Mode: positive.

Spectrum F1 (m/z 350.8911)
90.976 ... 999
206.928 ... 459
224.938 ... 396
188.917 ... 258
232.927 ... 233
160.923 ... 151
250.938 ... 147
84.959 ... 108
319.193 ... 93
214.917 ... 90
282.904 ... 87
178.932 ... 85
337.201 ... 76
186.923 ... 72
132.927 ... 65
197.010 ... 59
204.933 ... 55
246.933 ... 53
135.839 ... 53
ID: Likely inorganic or metal-containing ion. tR 1032 s.

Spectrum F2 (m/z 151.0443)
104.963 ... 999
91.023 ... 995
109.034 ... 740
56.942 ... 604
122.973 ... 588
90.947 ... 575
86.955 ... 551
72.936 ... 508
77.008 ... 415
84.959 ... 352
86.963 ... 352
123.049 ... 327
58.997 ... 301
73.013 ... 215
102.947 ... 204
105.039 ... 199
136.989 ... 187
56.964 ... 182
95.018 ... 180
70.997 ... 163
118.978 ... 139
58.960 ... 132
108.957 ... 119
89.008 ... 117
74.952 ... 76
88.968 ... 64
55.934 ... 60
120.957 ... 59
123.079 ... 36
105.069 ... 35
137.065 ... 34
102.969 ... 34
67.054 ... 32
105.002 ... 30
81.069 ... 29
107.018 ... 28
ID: Neutral losses: CO to 123.049, C2H2O to 109.034, CH2O2 to 105.039, C2H4O2 to 91.023. tR 1031 s.

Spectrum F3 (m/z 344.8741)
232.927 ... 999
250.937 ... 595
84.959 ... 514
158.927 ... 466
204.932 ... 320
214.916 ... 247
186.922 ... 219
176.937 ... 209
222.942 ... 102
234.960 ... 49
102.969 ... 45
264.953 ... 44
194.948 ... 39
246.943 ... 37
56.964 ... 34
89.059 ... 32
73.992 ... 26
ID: Likely inorganic or metal-containing ion. tR 1032 s.

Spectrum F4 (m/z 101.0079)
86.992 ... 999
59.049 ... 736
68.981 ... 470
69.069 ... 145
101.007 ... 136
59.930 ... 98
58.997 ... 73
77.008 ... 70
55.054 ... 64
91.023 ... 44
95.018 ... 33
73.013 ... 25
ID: Likely magnesium adduct ion: MgC2H5O3+. tR 1032 s.

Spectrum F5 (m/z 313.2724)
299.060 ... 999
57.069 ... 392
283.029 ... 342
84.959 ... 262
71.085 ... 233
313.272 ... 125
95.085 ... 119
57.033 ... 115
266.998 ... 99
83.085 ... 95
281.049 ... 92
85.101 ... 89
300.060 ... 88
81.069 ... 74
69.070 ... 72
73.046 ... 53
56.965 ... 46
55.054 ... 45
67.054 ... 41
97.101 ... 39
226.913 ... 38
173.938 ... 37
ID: The ion is C19H37O3+. This scan alone may not settle the call. Some main peaks are unassigned, so the spectrum may be mixed. tR 1031 s.

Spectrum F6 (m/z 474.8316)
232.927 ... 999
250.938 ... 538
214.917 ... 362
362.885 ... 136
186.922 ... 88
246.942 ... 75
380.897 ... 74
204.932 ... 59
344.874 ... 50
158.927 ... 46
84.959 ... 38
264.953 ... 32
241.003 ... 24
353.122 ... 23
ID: Likely inorganic or metal-containing ion. tR 1034 s.

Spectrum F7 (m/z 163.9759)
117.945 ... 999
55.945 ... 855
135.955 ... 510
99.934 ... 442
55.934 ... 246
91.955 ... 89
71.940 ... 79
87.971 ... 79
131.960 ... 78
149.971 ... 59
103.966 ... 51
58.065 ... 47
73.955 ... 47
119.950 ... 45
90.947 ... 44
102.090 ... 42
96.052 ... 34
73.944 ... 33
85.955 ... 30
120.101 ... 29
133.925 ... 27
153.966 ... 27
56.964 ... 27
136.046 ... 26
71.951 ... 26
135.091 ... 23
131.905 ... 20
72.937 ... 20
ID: Likely inorganic or metal-containing ion. tR 1033 s.

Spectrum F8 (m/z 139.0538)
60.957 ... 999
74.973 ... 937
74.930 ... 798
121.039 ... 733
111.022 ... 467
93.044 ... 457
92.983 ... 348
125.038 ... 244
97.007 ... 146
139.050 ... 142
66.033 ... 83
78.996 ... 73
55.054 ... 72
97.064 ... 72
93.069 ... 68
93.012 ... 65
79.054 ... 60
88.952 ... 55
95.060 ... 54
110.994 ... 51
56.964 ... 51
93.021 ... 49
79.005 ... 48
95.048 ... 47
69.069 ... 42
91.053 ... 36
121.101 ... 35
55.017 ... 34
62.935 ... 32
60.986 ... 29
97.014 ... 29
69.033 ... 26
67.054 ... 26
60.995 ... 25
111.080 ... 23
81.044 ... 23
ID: Neutral losses: C2H4 to 111.022, C3H6 to 97.007. tR 1033 s.

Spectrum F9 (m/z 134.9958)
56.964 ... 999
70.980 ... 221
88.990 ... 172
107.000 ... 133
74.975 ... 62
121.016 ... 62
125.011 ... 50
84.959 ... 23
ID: Likely calcium adduct ion: CaC2H7O4+. tR 1032 s.

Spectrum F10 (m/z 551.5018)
57.069 ... 999 <C4H9+>
71.085 ... 684 <C5H11+>
95.085 ... 518 <C7H11+>
551.501 ... 510 <C35H67O4+ (precursor)>
85.100 ... 433 <C6H13+>
81.069 ... 371 <C6H9+>
83.085 ... 311 <C6H11+>
109.100 ... 295 <C8H13+>
97.100 ... 199 <C7H13+>
69.069 ... 181 <C5H9+>
239.236 ... 176 <C16H31O+>
123.116 ... 147 <C9H15+>
67.054 ... 146 <C5H7+>
55.054 ... 112 <C4H7+>
495.262 ... 109
327.077 ... 108
383.140 ... 108
439.203 ... 75
137.131 ... 66 <C10H17+>
90.976 ... 58
184.138 ... 45
494.680 ... 39
ID: Tentative composition C35H67O4+. tR 1032 s.

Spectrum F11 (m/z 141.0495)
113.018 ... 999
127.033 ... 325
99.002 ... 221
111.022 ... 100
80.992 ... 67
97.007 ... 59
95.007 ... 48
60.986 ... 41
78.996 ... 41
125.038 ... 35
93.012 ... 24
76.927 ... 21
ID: Neutral losses: C2H4 to 113.018, C3H6 to 99.002. tR 1033 s.

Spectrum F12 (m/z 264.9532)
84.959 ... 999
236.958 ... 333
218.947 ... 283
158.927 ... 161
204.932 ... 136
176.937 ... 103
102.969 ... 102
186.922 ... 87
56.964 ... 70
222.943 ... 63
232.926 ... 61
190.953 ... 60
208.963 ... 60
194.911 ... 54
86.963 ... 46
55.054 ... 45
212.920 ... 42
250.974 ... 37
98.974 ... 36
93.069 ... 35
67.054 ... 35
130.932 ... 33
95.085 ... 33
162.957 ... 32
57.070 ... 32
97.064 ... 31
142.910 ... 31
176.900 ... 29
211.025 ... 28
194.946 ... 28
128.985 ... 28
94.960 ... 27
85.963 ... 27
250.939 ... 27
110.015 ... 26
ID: Likely inorganic or metal-containing ion. tR 1032 s.

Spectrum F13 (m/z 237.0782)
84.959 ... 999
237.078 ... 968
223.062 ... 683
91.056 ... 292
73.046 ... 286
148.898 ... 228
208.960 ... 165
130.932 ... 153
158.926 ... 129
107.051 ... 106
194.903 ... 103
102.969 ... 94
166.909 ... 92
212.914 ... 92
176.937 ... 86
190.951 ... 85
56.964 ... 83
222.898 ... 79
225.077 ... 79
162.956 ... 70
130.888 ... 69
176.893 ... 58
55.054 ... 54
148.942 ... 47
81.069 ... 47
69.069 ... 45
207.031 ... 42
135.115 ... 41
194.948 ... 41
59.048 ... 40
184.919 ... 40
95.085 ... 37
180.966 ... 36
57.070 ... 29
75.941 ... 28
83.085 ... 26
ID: Likely siloxane background ion. This scan alone may not settle the call. tR 1032 s.

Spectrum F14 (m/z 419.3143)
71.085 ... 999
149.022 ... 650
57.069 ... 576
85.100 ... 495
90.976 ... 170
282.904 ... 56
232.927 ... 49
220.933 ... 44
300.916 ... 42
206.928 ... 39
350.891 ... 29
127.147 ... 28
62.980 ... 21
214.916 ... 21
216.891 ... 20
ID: Ranked ion formulas (unconfirmed): C26H43O4+ (score 0.66, explains 61%). If right, neutral C26H42O4, [M+H]+. Under C26H43O4+: peaks explained: 149.022 C8H5O3+, 85.100 C6H13+, 71.085 C5H11+, 57.069 C4H9+. tR 1033 s.

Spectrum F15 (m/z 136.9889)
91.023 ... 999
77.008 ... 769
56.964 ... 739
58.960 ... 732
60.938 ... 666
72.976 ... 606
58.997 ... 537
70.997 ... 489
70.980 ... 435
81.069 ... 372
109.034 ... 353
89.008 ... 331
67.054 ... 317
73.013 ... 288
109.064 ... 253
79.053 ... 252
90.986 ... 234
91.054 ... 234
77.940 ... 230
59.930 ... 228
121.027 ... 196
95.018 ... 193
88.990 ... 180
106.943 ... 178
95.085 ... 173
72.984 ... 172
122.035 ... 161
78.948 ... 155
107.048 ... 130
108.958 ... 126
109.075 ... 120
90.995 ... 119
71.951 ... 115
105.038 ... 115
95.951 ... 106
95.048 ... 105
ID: Neutral losses: C2H4 to 108.958. tR 1033 s.

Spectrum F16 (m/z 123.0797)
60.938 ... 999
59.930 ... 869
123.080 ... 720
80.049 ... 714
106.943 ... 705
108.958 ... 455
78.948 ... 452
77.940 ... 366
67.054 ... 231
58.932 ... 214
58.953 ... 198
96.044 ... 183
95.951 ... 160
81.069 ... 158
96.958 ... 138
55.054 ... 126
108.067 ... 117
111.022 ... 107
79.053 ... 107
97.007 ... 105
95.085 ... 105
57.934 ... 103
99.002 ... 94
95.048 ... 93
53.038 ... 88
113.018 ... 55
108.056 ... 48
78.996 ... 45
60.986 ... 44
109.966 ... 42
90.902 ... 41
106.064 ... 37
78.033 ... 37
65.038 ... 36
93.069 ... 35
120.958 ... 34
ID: Ion C8H11O+, likely [M+H]+ of C8H10O; structure open. Some main peaks are unassigned, so the spectrum may be mixed. tR 1032 s.

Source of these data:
MS platform: Orbitrap Fusion Lumos
Run type: blank
Method: C18 HSS T3, positive mode
Dataset: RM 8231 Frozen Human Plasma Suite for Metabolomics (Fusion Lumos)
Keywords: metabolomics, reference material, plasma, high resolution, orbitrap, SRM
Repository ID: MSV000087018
